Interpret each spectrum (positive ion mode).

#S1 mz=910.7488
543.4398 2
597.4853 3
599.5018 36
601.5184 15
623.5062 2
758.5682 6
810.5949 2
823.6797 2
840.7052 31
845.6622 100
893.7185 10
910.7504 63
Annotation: Tentative composition C57H100NO7+. A better scan would help confirm this. It comes off at 9.7 min.

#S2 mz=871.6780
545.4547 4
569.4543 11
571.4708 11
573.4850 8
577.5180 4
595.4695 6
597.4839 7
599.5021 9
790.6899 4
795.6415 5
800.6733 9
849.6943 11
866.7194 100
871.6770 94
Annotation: Tentative composition C55H92NaO6+. It comes off at 9.7 min.

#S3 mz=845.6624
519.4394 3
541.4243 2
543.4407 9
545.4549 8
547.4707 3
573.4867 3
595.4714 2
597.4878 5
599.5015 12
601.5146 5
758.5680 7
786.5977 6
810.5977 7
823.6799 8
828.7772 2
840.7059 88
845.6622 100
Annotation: Tentative composition C53H90NaO6+. It comes off at 9.7 min.

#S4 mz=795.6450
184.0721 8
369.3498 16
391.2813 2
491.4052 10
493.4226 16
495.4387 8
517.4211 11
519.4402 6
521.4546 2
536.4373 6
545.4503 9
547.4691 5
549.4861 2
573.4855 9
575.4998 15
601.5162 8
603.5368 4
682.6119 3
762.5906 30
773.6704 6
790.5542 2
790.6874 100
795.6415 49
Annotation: Tentative composition C49H88NaO6+. Some main peaks are unassigned, so the spectrum may be mixed. It comes off at 9.7 min.

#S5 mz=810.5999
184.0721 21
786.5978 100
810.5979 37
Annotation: Composition C46H85NO8P+; not identified further. It comes off at 9.6 min.

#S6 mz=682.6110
133.1006 4 C10H13+
135.1163 6 C10H15+
145.0996 5
147.1169 6 C11H15+
149.0226 75 C8H5O3+
157.1012 6 C12H13+
159.1158 4 C12H15+
161.1327 5 C12H17+
167.0340 16
171.1154 5
175.1470 5 C13H19+
183.1170 4 C14H15+
185.1315 6 C14H17+
191.0702 9 C11H11O3+
209.0796 8
209.1306 6
211.1464 5
279.1565 11
279.2274 4
297.2437 12 C18H33O3+
369.3498 100 C27H45+
375.3021 4
391.2814 33
444.3737 13
467.3683 4
536.4360 60
665.5817 9 C45H77O3+ loss of NH3
682.6096 20 precursor
Annotation: Likely the lipid CE 18:2;O (C45H76O3, [M+NH4]+). It comes off at 9.7 min.

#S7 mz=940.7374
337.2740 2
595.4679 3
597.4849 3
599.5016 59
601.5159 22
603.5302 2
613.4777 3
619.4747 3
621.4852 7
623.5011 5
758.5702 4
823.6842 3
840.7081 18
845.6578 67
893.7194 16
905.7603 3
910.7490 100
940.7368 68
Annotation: Tentative composition C61H98NO6+. A better scan would help confirm this. It comes off at 9.7 min.

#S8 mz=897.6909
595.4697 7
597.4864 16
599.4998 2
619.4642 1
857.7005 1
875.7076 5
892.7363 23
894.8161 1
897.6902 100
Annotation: Composition C57H94NaO6+; not identified further. It comes off at 9.7 min.

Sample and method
Species: Homo sapiens
Study design: Human plasma lipidomics after dietary interventions: a saturated versus monounsaturated fat diet for 4 weeks, or overfeeding for 2 weeks. Runs are mostly individual plasma samples plus reference pooled samples.
Run details: material: plasma
Title: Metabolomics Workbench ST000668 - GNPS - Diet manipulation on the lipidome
